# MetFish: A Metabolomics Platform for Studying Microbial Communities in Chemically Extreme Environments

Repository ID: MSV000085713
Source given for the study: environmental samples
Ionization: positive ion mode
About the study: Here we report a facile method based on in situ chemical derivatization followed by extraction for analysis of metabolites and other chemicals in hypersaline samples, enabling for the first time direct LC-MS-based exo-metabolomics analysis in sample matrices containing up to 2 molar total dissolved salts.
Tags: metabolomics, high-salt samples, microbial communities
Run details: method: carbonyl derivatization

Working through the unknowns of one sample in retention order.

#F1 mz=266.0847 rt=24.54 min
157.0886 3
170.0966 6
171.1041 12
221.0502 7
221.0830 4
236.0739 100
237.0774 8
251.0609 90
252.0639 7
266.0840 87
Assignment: [M+H]+ of C13H15NO3S; best candidate, uncertain: [5-(dimethylamino)naphthalen-1-yl]sulfonylmethanol, CN(C)c1cccc2c(S(=O)(=O)CO)cccc12. Class: Naphthalenes. (p = 0.52).
Annotated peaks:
170.0966 C12H12N+ (loss of CH4O3S)
236.0739 C12H14NO2S+ (loss of CH2O)
251.0609 C12H13NO3S+•
266.0840 C13H16NO3S+ (precursor)
Candidates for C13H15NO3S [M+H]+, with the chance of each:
52% [5-(dimethylamino)naphthalen-1-yl]sulfonylmethanol, CN(C)c1cccc2c(S(=O)(=O)CO)cccc12
48% something else

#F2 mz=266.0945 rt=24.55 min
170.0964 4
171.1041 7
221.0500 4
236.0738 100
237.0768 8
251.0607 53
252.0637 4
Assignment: Likely metal adduct ion. (p = 0.78)

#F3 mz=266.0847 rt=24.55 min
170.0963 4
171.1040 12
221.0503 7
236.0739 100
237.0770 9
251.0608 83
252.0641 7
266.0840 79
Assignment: [M+H]+ of C13H15NO3S; best candidate, uncertain: [5-(dimethylamino)naphthalen-1-yl]sulfonylmethanol, CN(C)c1cccc2c(S(=O)(=O)CO)cccc12. Class: Naphthalenes. (p = 0.52).
Annotated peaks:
236.0739 C12H14NO2S+ (loss of CH2O)
251.0608 C12H13NO3S+•
266.0840 C13H16NO3S+ (precursor)
Candidates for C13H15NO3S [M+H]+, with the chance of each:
52% [5-(dimethylamino)naphthalen-1-yl]sulfonylmethanol, CN(C)c1cccc2c(S(=O)(=O)CO)cccc12
48% something else
